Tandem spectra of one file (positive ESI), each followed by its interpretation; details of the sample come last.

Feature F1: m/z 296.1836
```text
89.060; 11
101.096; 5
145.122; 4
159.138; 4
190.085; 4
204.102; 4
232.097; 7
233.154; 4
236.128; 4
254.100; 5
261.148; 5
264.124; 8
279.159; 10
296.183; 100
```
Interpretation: The ion is C14H27NNaO4+. Another ion of the same compound would help confirm this. Eluted at 425 s.

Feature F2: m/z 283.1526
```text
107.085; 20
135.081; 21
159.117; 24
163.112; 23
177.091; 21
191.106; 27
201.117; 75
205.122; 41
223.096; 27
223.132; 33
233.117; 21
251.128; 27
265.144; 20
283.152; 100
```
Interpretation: Ion formula probably C13H24NaO5+. Another ion of the same compound would help confirm this. Confidence 0.85. Eluted at 435 s.
Fragment ions: 107.085 C8H11+; 135.081 C9H11O+; 159.117 C12H15+; 163.112 C11H15O+; 177.091 C11H13O2+; 191.106 C12H15O2+ (CH9NaO3 lost); 205.122 C13H17O2+ (H7NaO3 lost); 283.152 C13H24NaO5+ precursor

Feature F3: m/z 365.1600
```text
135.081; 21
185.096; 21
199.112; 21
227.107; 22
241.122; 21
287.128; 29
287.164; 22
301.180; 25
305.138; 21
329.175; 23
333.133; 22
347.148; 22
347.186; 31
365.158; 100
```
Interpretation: Likely formula C19H24O7 ([M+H]+, ion C19H25O7+). Confidence 0.84. Eluted at 440 s.
Fragment ions: 135.081 C9H11O+; 185.096 C13H13O+; 199.112 C14H15O+; 227.107 C15H15O2+; 241.122 C16H17O2+; 287.128 C17H19O4+ (C2H6O3 lost); 287.164 C18H23O3+ (CH2O4 lost); 305.138 C17H21O5+ (C2H4O2 lost); 333.133 C18H21O6+ (CH4O lost); 347.148 C19H23O6+ (H2O lost); 365.158 C19H25O7+ precursor

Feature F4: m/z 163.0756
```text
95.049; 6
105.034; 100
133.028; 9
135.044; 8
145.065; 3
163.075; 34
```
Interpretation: The ion is C10H11O2+. This scan alone may not settle the call. Confidence 0.98. Eluted at 443 s.
Fragment ions: 95.049 C6H7O+ (C4H4O lost); 105.034 C7H5O+ (C3H6O lost); 133.028 C8H5O2+ (C2H6 lost); 135.044 C8H7O2+ (C2H4 lost); 163.075 C10H11O2+ precursor

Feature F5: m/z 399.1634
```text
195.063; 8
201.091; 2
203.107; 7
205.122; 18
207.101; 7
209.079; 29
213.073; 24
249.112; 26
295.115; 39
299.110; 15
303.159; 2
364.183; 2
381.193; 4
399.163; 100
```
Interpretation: Likely formula C17H28O9 ([M+Na]+, ion C17H28NaO9+). This scan alone may not settle the call. Confidence 0.89. Eluted at 450 s.
Possible structures for C17H28O9 [M+Na]+ (probability): COC(=O)CC(C)OC(=O)CC(C)OC(=O)CC(C)OC(=O)CC(C)O (in silico): 0.12; other: 0.88
Fragment ions: 195.063 C8H12NaO4+; 201.091 C13H13O2+; 203.107 C13H15O2+; 205.122 C13H17O2+; 207.101 C12H15O3+; 209.079 C9H14NaO4+; 213.073 C8H14NaO5+; 249.112 C14H17O4+; 295.115 C13H20NaO6+; 299.110 C12H20NaO7+; 399.163 C17H28NaO9+ precursor

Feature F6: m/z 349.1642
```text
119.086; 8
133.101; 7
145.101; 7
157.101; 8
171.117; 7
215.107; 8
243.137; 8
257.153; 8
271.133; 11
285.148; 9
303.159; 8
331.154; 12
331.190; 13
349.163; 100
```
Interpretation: The ion is C19H25O6+. Confidence 1.00. Eluted at 451 s.
Fragment ions: 119.086 C9H11+; 133.101 C10H13+; 145.101 C11H13+; 157.101 C12H13+; 171.117 C13H15+; 215.107 C14H15O2+; 243.137 C16H19O2+; 257.153 C17H21O2+ (C2H4O4 lost); 271.133 C17H19O3+ (C2H6O3 lost); 285.148 C18H21O3+ (CH2O2 + H2O lost); 303.159 C18H23O4+ (CH2O2 lost); 331.154 C19H23O5+ (H2O lost); 349.163 C19H25O6+ precursor

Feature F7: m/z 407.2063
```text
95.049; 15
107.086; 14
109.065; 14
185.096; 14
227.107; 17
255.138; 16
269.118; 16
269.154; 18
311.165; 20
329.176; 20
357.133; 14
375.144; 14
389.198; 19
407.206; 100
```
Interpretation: Likely formula C22H30O7 ([M+H]+, ion C22H31O7+). Class: Prenol lipids. Confidence 0.83. Eluted at 453 s.
Fragment ions: 95.049 C6H7O+; 107.086 C8H11+; 109.065 C7H9O+; 185.096 C13H13O+; 227.107 C15H15O2+; 255.138 C17H19O2+; 269.154 C18H21O2+; 311.165 C20H23O3+ (C2H8O4 lost); 329.176 C20H25O4+ (C2H6O3 lost); 407.206 C22H31O7+ precursor

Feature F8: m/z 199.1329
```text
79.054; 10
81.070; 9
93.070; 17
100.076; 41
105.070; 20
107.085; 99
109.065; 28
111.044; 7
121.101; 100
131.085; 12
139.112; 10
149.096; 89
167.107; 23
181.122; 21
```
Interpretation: Likely formula C11H18O3 ([M+H]+, ion C11H19O3+). Confidence 0.86. Eluted at 454 s.
Fragment ions: 79.054 C6H7+; 81.070 C6H9+; 93.070 C7H9+; 105.070 C8H9+ (C3H10O3 lost); 107.085 C8H11+ (C3H8O3 lost); 109.065 C7H9O+ (C4H10O2 lost); 111.044 C6H7O2+ (C5H12O lost); 121.101 C9H13+ (C2H6O3 lost); 131.085 C10H11+ (CH8O3 lost); 139.112 C9H15O+ (C2H4O2 lost); 149.096 C10H13O+ (CH6O2 lost); 167.107 C10H15O2+ (CH4O lost); 181.122 C11H17O2+ (H2O lost)

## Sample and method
Source given for the study: environmental samples
Instrument: Q Exactive
Preparation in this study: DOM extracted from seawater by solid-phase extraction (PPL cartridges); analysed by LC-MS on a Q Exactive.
Sample: setting: coral reef; material: coral reef seawater dissolved organic matter; extract: solid-phase extraction (PPL); method: Q Exactive LC-MS
Data set: DOM - Curacao Coral Reef
MassIVE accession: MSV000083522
